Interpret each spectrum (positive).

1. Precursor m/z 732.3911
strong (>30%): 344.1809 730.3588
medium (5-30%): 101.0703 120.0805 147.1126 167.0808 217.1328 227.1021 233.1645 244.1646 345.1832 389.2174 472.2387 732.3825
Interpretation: C33H55N7NaO10+; most likely C33H55N7O10 as [M+Na]+. No structure assigned. Another ion of the same compound would help confirm this. Confidence 0.80. Observed at 155 s.
Assigned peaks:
- m/z 101.0703 C4H9N2O+
- m/z 120.0805 C8H10N+
- m/z 147.1126 C6H15N2O2+
- m/z 167.0808 C8H11N2O2+
- m/z 217.1328 C13H17N2O+
- m/z 233.1645 C14H21N2O+
- m/z 732.3825 precursor

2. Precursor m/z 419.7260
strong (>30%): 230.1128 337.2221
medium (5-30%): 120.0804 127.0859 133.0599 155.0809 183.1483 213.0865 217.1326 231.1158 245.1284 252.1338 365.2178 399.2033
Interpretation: Small ions: 120.0804 C8H10N+. No confident formula. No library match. Observed at 156 s.

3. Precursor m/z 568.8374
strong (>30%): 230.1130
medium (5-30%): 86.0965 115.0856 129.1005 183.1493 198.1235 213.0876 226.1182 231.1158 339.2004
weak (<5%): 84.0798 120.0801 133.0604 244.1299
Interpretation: Small ions: 115.0856 C5H11N2O+, 86.0965 C5H12N+. No confident formula. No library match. Observed at 154 s.

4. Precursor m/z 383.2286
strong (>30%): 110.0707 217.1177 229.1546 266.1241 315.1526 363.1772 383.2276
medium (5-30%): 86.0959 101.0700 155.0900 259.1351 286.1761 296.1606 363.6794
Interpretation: C18H31N4O5+; most likely C18H30N4O5 as [M+H]+. No structure assigned. A better scan would help confirm this. Confidence 0.93. Observed at 124 s.
Chance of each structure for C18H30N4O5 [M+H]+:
- CC(C)CC(NC(=O)C1CCCN1C(=O)CNC(=O)C1CCCN1)C(=O)O (in silico) 7%
- CCC(C)C(NC(=O)C1CCCN1C(=O)CNC(=O)C1CCCN1)C(=O)O (in silico) 7%
- other 86%
Assigned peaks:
- m/z 86.0959 C5H12N+
- m/z 101.0700 C4H9N2O+
- m/z 110.0707 C5H8N3+
- m/z 217.1177 C9H17N2O4+
- m/z 229.1546 C11H21N2O3+
- m/z 266.1241 C13H18N2O4+•
- m/z 286.1761 C13H24N3O4+
- m/z 296.1606 C14H22N3O4+
- m/z 383.2276 precursor

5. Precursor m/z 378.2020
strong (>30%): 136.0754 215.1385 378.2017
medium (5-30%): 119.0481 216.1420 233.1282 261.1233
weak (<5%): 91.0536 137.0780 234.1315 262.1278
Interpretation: [M+H]+ of C19H27N3O5; probably Tyr-Pro-Val, CC(C)C(NC(=O)C1CCCN1C(=O)C(N)Cc1ccc(O)cc1)C(=O)O or a near isomer. Confidence 0.73. Observed at 130 s.
Chance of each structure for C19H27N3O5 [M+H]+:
- Tyr-Pro-Val, CC(C)C(NC(=O)C1CCCN1C(=O)C(N)Cc1ccc(O)cc1)C(=O)O 73%
- other 27%
Assigned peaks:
- m/z 119.0481 C8H7O+
- m/z 136.0754 C8H10NO+
- m/z 215.1385 C10H19N2O3+
- m/z 233.1282 C13H17N2O2+
- m/z 261.1233 C14H17N2O3+
- m/z 378.2017 precursor

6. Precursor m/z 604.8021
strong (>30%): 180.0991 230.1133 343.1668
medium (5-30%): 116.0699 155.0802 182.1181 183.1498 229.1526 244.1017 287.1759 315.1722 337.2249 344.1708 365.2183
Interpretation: Small ions: 116.0699 C5H10NO2+. No confident formula. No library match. Observed at 183 s.

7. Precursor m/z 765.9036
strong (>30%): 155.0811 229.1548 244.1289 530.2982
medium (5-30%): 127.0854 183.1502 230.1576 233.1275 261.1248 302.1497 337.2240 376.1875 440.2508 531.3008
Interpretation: No confident formula. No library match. Observed at 161 s.

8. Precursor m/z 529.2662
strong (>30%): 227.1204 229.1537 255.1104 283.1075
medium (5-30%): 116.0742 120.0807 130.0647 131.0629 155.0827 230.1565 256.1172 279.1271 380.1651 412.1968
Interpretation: Tentative composition C27H37N4O7+. Another ion of the same compound would help confirm this. Confidence 0.87. Observed at 181 s.
Assigned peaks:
- m/z 120.0807 C8H10N+
- m/z 130.0647 C9H8N+
- m/z 229.1537 C11H21N2O3+
- m/z 255.1104 C15H15N2O2+
- m/z 256.1172 C12H18NO5+
- m/z 279.1271 C9H19N4O6+
- m/z 283.1075 C16H15N2O3+
- m/z 380.1651 C26H22NO2+

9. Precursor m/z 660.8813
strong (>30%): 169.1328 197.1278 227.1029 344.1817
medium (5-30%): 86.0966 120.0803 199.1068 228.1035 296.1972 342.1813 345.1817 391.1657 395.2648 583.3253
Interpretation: Small ions: 120.0803 C8H10N+, 86.0966 C5H12N+. No confident formula. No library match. Observed at 172 s.

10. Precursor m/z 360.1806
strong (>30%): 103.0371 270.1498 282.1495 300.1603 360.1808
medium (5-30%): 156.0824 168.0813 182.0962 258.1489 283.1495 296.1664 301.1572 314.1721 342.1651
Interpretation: C20H26NO5+; most likely C20H25NO5 as [M+H]+. No structure assigned. Confidence 0.87. Observed at 190 s.
Assigned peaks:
- m/z 168.0813 C12H10N+
- m/z 182.0962 C13H12N+
- m/z 258.1489 C16H20NO2+
- m/z 270.1498 C17H20NO2+
- m/z 282.1495 C18H20NO2+
- m/z 300.1603 C18H22NO3+
- m/z 314.1721 C19H24NO3+
- m/z 360.1808 precursor

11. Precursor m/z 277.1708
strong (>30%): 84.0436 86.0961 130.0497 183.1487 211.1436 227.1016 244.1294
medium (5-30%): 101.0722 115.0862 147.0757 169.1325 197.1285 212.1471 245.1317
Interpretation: Small ions: 115.0862 C5H11N2O+, 86.0961 C5H12N+. No confident formula. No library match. Observed at 142 s.

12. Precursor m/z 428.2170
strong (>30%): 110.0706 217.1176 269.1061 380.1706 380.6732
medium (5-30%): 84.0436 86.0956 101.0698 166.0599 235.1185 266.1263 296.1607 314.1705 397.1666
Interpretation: Small ions: 101.0698 C4H9N2O+, 86.0956 C5H12N+. No confident formula. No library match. Observed at 136 s.

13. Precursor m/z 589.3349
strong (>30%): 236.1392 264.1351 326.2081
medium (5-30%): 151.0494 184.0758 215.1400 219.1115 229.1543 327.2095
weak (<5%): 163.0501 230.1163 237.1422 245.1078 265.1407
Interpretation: C29H45N6O7+; most likely C29H44N6O7 as [M+H]+. No structure assigned. Confidence 0.83. Observed at 181 s.
Assigned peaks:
- m/z 151.0494 C7H7N2O2+
- m/z 163.0501 C8H7N2O2+
- m/z 184.0758 C12H10NO+
- m/z 215.1400 C10H19N2O3+
- m/z 219.1115 C12H15N2O2+
- m/z 229.1543 C11H21N2O3+
- m/z 230.1163 C14H16NO2+
- m/z 236.1392 C12H18N3O2+

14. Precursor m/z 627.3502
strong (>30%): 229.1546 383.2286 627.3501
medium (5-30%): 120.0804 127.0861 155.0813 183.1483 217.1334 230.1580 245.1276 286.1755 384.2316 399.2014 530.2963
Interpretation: [M+H]+ of C32H46N6O7; probably Isoleucine, L-prolyl-phenylalanyl-prolylglycyl-prolyl-, CCC(C)C(NC(=O)C1CCCN1C(=O)CNC(=O)C1CCCN1C(=O)C(Cc1ccccc1)NC(=O)C1CCCN1)C(=O)O or a near isomer. Confidence 0.71. Observed at 158 s.
Chance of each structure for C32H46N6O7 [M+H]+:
- Isoleucine, L-prolyl-phenylalanyl-prolylglycyl-prolyl-, CCC(C)C(NC(=O)C1CCCN1C(=O)CNC(=O)C1CCCN1C(=O)C(Cc1ccccc1)NC(=O)C1CCCN1)C(=O)O 71%
- CC(C)CC(NC(=O)C1CCCN1C(=O)CNC(=O)C1CCCN1C(=O)C(Cc1ccccc1)NC(=O)C1CCCN1)C(=O)O (in silico) 3%
- other 26%
Assigned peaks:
- m/z 120.0804 C8H10N+
- m/z 127.0861 C6H11N2O+
- m/z 155.0813 C7H11N2O2+
- m/z 183.1483 C10H19N2O+
- m/z 217.1334 C13H17N2O+
- m/z 229.1546 C11H21N2O3+
- m/z 245.1276 C14H17N2O2+
- m/z 286.1755 C13H24N3O4+
- m/z 383.2286 C18H31N4O5+
- m/z 399.2014 C21H27N4O4+
- m/z 530.2963 C27H40N5O6+
- m/z 627.3501 precursor

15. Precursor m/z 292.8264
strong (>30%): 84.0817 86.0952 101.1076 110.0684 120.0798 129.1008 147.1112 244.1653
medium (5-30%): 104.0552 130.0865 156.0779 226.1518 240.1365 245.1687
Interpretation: Small ions: 86.0952 C5H12N+, 84.0817 C5H10N+. No confident formula. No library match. Observed at 138 s.

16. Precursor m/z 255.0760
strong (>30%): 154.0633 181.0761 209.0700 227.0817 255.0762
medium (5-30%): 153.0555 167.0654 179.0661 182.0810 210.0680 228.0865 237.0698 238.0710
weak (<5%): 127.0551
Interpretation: C14H11N2O3+; most likely C14H10N2O3 as [M+H]+. No structure assigned. A better scan would help confirm this. Confidence 0.80. Observed at 188 s.
Assigned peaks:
- m/z 181.0761 C12H9N2+
- m/z 209.0700 C13H9N2O+
- m/z 227.0817 C13H11N2O2+
- m/z 255.0762 precursor

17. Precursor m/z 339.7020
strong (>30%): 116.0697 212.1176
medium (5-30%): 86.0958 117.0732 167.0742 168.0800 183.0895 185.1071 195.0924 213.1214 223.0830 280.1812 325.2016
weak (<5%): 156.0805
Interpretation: Small ions: 116.0697 C5H10NO2+, 86.0958 C5H12N+. No confident formula. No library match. Observed at 171 s.

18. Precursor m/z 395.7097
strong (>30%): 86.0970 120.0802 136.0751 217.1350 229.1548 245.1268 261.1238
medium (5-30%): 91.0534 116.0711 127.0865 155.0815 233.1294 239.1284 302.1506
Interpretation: Small ions: 120.0802 C8H10N+, 116.0711 C5H10NO2+, 86.0970 C5H12N+. No confident formula. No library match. Observed at 165 s.

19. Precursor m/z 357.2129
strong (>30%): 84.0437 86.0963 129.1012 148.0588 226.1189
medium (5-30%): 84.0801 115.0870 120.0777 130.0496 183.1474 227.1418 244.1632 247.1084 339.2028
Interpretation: Tentative composition C16H29N4O5+. Confidence 0.62. Observed at 137 s.
Assigned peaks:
- m/z 84.0437 C4H6NO+
- m/z 84.0801 C5H10N+
- m/z 86.0963 C5H12N+
- m/z 115.0870 C5H11N2O+
- m/z 129.1012 C6H13N2O+
- m/z 130.0496 C5H8NO3+
- m/z 183.1474 C10H19N2O+
- m/z 226.1189 C10H16N3O3+
- m/z 227.1418 C14H17N3+•
- m/z 244.1632 C11H22N3O3+
- m/z 247.1084 C13H15N2O3+
- m/z 339.2028 C16H27N4O4+

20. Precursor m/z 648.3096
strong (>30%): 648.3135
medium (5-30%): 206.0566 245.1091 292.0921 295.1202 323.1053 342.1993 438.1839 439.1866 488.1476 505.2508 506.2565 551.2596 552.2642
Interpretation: Tentative composition C31H43N7NaO7+. A better scan would help confirm this. Confidence 0.77. Observed at 188 s.

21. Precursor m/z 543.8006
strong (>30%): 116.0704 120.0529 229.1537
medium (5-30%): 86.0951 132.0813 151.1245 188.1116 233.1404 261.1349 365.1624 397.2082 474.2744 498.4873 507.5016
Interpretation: Small ions: 132.0813 C9H10N+, 116.0704 C5H10NO2+, 86.0951 C5H12N+. No confident formula. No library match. Observed at 182 s.

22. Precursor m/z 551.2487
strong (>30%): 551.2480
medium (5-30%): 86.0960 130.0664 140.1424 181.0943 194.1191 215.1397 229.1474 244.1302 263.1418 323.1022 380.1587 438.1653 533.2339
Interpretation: Precursor loses H2O to 533.2339. Small ions: 140.1424 C9H18N+, 86.0960 C5H12N+. No confident formula. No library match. Observed at 180 s.

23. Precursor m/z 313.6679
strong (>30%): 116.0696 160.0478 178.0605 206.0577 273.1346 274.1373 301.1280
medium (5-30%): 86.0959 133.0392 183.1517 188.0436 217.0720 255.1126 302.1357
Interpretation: Small ions: 86.0959 C5H12N+. No confident formula. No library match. Observed at 188 s.

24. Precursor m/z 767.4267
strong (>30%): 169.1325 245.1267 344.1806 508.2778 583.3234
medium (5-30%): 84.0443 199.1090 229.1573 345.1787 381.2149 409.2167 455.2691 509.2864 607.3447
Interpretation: Small ions: 84.0443 C4H6NO+. No confident formula. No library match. Observed at 181 s.

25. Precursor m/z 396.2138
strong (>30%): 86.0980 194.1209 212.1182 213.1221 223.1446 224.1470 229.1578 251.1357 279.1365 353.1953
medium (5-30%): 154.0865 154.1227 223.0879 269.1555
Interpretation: Composition C19H30N3O6+; not identified further. A better scan would help confirm this. Confidence 0.94. Observed at 180 s.
Assigned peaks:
- m/z 154.0865 C8H12NO2+
- m/z 154.1227 C9H16NO+
- m/z 212.1182 C13H14N3+
- m/z 223.1446 C12H19N2O2+
- m/z 229.1578 C16H21O+
- m/z 279.1365 C17H17N3O+•

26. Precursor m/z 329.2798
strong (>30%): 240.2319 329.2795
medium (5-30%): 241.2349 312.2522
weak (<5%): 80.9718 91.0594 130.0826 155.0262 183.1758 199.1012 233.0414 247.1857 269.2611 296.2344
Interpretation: C18H37N2O3+; most likely C18H36N2O3 as [M+H]+. No structure assigned. Confidence 0.73. Observed at 200 s.
Assigned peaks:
- m/z 240.2319 C15H30NO+
- m/z 312.2522 C18H34NO3+
- m/z 329.2795 precursor

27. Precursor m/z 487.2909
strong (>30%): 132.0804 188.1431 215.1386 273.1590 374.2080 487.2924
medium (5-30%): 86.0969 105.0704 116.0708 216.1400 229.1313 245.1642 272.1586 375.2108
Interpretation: C26H39N4O5+; most likely C26H38N4O5 as [M+H]+. No structure assigned. Confidence 0.77. Observed at 175 s.
Assigned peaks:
- m/z 86.0969 C5H12N+
- m/z 105.0704 C8H9+
- m/z 116.0708 C5H10NO2+
- m/z 132.0804 C9H10N+
- m/z 188.1431 C13H18N+
- m/z 215.1386 C10H19N2O3+
- m/z 229.1313 C14H17N2O+
- m/z 245.1642 C15H21N2O+
- m/z 272.1586 C12H22N3O4+
- m/z 273.1590 C16H21N2O2+
- m/z 487.2924 precursor

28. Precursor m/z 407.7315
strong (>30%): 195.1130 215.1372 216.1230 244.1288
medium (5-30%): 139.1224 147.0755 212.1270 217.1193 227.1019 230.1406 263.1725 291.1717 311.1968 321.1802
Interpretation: Small ions: 147.0755 C5H11N2O3+, 139.1224 C8H15N2+. No confident formula. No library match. Observed at 147 s.

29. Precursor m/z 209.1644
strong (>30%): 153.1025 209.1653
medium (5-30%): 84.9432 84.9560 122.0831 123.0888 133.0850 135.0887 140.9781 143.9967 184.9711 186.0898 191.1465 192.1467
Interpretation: C12H21N2O+; most likely C12H20N2O as [M+H]+. No structure assigned. Observed at 184 s.

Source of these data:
Organism listed for the study: Homo sapiens
Mass spectrometer: maXis
Extract: SPE, 100% methanol elution
Material: culture supernatant
Setting: anaerobic
Medium: tryptic soy broth
Method: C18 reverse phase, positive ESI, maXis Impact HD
Strain: Lactobacillus gasseri EX336960VC15
Project: HMP cultures full set
Accession: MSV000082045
